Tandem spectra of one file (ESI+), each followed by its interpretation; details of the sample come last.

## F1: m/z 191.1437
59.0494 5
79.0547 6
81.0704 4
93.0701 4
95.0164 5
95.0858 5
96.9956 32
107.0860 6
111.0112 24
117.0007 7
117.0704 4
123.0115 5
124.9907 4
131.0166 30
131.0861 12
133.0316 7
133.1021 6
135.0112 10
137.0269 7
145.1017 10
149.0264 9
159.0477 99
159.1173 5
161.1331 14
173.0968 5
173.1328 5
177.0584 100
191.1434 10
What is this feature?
Ion formula probably C13H19O+. Much of the strong signal is not assigned to this ion. It comes off at 13.0 min.

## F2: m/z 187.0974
60.0560 7
67.0546 57 C5H7+
69.0701 8 C5H9+
71.0493 9 C4H7O+
72.0560 25
80.9483 6
81.0703 19 C6H9+
83.0859 23 C6H11+
85.0651 7 C5H9O+
88.0219 79
93.0703 6 C7H9+
95.0859 29 C7H11+
109.0652 7 C7H9O+
109.1016 100 C8H13+
113.0235 26 C5H5O3+
127.0392 12 C6H7O3+
127.0750 8 C7H11O2+
128.0462 7
131.0863 6
137.0971 6
141.0552 6 C7H9O3+
142.0698 6
145.1019 16
155.0705 11 C8H11O3+
155.1080 8
159.0665 8 C7H11O4+
159.0812 10
173.1177 6
Identity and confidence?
C9H15O4+; most likely C9H14O4 as [M+H]+. No structure assigned. (p = 0.86). It comes off at 13.7 min.

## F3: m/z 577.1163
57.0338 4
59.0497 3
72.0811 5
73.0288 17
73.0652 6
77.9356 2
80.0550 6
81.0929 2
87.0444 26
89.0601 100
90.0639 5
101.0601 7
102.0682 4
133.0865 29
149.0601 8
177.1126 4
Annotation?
Small ions: 133.0865 C6H13O3+, 101.0601 C5H9O2+, 89.0601 C4H9O2+, 87.0444 C4H7O2+, 73.0652 C4H9O+, 73.0288 C3H5O2+. Formula candidates: C21H25N2O17+ (score 0.46, explains 85%). It comes off at 13.2 min.

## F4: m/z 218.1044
75.0555 4 C2H7N2O+
79.0547 1 C6H7+
83.0859 1
86.0352 4
95.0860 1 C7H11+
97.1017 1
98.1049 2
100.0511 3 C3H6N3O+
101.0600 1
108.0897 1
109.9585 3
111.0443 2
112.0479 1
114.0778 1
119.0607 3 C7H7N2+
126.0779 2
126.1000 3
133.0768 5 C8H9N2+
144.0560 3 C8H6N3+
145.0398 4 C8H5N2O+
151.0753 1
155.0706 1
156.0739 2
162.0668 19 C8H8N3O+
174.0846 2
176.0824 4 C9H10N3O+
186.0665 3
218.1045 100 C10H12N5O+ precursor
Identity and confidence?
Ion formula probably C10H12N5O+. (p = 0.57). It comes off at 13.0 min.

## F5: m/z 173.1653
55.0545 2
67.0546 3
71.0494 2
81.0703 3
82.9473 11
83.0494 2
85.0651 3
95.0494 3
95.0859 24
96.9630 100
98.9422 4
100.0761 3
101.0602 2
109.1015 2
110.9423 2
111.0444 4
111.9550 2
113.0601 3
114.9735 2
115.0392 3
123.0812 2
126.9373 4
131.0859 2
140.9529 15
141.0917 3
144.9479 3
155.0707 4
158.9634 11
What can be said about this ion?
C9H21N2O+; most likely C9H20N2O as [M+H]+. No structure assigned. Much of the strong signal is not assigned to this ion. It comes off at 13.6 min.

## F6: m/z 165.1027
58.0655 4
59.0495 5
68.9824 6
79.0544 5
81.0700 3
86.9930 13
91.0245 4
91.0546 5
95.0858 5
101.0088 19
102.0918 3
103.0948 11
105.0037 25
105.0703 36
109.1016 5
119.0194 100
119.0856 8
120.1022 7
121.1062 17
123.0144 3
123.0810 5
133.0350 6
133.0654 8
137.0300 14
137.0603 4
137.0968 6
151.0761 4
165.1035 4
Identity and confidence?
Ion formula probably C9H13N2O+. This spectrum alone may not be enough to confirm it. It comes off at 13.6 min.

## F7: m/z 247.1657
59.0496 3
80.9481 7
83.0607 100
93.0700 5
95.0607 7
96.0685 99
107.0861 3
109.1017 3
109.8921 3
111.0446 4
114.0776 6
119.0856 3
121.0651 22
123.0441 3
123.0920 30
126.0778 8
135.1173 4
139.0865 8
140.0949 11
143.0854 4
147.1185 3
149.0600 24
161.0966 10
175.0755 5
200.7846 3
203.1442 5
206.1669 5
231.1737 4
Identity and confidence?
Small ions: 83.0607 C4H7N2+. Formula candidates: C11H23N2O4+ (score 0.38, explains 63%). It comes off at 13.5 min.

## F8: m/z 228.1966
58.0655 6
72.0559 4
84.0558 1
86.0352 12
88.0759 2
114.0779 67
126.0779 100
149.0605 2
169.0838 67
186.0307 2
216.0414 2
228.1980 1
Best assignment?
Ion formula probably C13H26NO2+. A better scan would help confirm this. Much of the strong signal is not assigned to this ion. It comes off at 13.5 min.

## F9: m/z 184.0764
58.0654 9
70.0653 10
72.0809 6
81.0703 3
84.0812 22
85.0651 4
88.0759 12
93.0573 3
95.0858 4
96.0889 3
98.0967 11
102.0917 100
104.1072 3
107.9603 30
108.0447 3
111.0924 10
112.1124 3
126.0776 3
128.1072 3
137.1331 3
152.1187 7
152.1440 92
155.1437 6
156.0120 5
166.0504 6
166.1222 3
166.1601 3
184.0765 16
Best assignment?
Small ions: 111.0924 C6H11N2+, 88.0759 C4H10NO+, 58.0654 C3H8N+. It comes off at 13.0 min.

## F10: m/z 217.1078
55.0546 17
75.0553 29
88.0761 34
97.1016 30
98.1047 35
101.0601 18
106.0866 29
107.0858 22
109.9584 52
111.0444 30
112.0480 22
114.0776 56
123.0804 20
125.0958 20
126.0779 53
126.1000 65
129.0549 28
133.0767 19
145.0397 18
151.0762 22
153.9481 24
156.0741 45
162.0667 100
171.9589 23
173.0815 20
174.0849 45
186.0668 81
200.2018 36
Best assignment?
Neutral losses: C6H10O5 to 55.0546. Small ions: 173.0815 C8H13O4+, 151.0762 C9H11O2+, 145.0397 C8H5N2O+, 133.0767 C8H9N2+, 129.0549 C6H9O3+, 123.0804 C8H11O+, 111.0444 C6H7O2+, 107.0858 C8H11+, 106.0866 C4H12NO2+, 101.0601 C5H9O2+, 97.1016 C7H13+, 88.0761 C4H10NO+, 75.0553 C2H7N2O+, 55.0546 C4H7+. It comes off at 13.1 min.

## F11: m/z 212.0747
58.0656 17 C3H8N+
81.0703 14 C6H9+
83.0855 3
84.0813 13 C5H10N+
88.0759 8 C4H10NO+
89.0599 3
91.0546 100 C7H7+
95.0858 8 C7H11+
102.0552 3
102.0918 22
111.0920 5
114.0776 3
120.0814 6 C8H10N+
121.0655 5 C8H9O+
125.1072 3
126.0776 9
139.1232 5
149.0603 13 C9H9O2+
151.0762 3
151.1236 3
152.0711 4
153.1297 3
161.9111 3
180.0660 4
180.1029 4
180.1503 4
194.0980 4
212.0748 14 C10H14NO2S+ precursor
Annotation?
Ion formula probably C10H14NO2S+. (p = 0.63). It comes off at 13.2 min.

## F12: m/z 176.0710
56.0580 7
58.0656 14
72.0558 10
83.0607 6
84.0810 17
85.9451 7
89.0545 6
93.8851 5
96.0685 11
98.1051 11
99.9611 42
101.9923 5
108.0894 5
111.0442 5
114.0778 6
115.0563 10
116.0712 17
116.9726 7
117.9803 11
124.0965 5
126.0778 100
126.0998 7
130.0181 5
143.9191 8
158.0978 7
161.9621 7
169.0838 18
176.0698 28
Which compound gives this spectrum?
Ion formula probably C10H10NO2+. This spectrum alone may not be enough to confirm it. Much of the strong signal is not assigned to this ion. It comes off at 13.4 min.

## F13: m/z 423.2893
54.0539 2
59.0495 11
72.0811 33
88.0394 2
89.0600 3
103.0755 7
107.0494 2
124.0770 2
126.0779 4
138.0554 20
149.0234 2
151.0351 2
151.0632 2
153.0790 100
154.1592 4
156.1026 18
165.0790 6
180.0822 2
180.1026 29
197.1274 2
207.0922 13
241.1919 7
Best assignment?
Small ions: 156.1026 C8H14NO2+, 138.0554 C7H8NO2+, 103.0755 C5H11O2+, 72.0811 C4H10N+, 59.0495 C3H7O+. It comes off at 13.7 min.

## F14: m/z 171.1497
55.0547 6 C4H7+
69.0701 8 C5H9+
71.0492 2
72.0447 51 C3H6NO+
83.0858 15 C6H11+
86.0715 2
89.0713 82 C3H9N2O+
93.0704 6 C7H9+
95.0857 3
97.0650 5 C6H9O+
107.0855 2
109.1014 2
109.9581 2
111.0444 2
111.0809 6 C7H11O+
112.0872 2
115.0758 2
125.0967 2
126.0776 2
135.1173 3
139.0408 2
139.0753 2
139.0865 2
139.1315 3
142.1229 2
153.1280 2
154.1091 2
171.1496 100 C9H19N2O+ precursor
Best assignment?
Tentatively 3-Cyclohexyl-1,1-dimethylurea, CN(C)C(=O)NC1CCCCC1 (C9H18N2O, [M+H]+). (p = 0.63). It comes off at 13.6 min.
Chance of each structure for C9H18N2O [M+H]+: 3-Cyclohexyl-1,1-dimethylurea, CN(C)C(=O)NC1CCCCC1, p=0.63 | other, p=0.37

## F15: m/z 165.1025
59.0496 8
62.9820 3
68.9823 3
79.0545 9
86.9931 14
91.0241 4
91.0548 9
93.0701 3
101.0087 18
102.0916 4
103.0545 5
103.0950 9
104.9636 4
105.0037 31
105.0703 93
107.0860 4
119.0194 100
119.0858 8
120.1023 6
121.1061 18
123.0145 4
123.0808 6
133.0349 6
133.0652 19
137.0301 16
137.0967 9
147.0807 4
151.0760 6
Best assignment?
Ion formula probably C9H13N2O+. This spectrum alone may not be enough to confirm it. It comes off at 13.2 min.

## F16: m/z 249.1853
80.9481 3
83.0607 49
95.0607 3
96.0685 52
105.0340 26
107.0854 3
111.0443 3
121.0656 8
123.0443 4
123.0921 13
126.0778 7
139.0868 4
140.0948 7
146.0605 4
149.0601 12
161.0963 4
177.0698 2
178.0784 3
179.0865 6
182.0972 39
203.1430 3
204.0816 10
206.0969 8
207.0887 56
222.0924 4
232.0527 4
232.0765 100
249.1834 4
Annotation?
Ion formula probably C16H25O2+. This spectrum alone may not be enough to confirm it. Much of the strong signal is not assigned to this ion. It comes off at 13.2 min.

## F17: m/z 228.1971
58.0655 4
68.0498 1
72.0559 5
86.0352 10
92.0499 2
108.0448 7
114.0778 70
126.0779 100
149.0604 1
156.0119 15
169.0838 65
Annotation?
Ion formula probably C13H26NO2+. A better scan would help confirm this. Much of the strong signal is not assigned to this ion. It comes off at 13.0 min.

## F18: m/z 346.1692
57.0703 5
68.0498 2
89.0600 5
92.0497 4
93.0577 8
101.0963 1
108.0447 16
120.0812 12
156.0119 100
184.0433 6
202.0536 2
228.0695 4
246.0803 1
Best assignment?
Formula candidates: C16H28NO5S+ (score 0.89, explains 100%). The first would be C16H27NO5S as [M+H]+. Assuming C16H28NO5S+: assigned ions: 184.0433 C8H10NO2S+, 156.0119 C6H6NO2S+, 120.0812 C8H10N+, 108.0447 C6H6NO+, 89.0600 C4H9O2+, 57.0703 C4H9+. It comes off at 13.0 min.

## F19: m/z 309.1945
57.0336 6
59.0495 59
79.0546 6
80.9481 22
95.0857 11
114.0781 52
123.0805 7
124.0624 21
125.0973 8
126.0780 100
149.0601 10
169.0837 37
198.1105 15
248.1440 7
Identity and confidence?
Small ions: 123.0805 C8H11O+, 95.0857 C7H11+, 79.0546 C6H7+, 59.0495 C3H7O+, 57.0336 C3H5O+. It comes off at 13.6 min.

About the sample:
Mass spectrometer: Q Exactive
Preparation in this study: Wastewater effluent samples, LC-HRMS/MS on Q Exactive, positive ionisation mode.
Sample metadata: material: wastewater effluent; method: positive mode LC-MS/MS Q Exactive
Title: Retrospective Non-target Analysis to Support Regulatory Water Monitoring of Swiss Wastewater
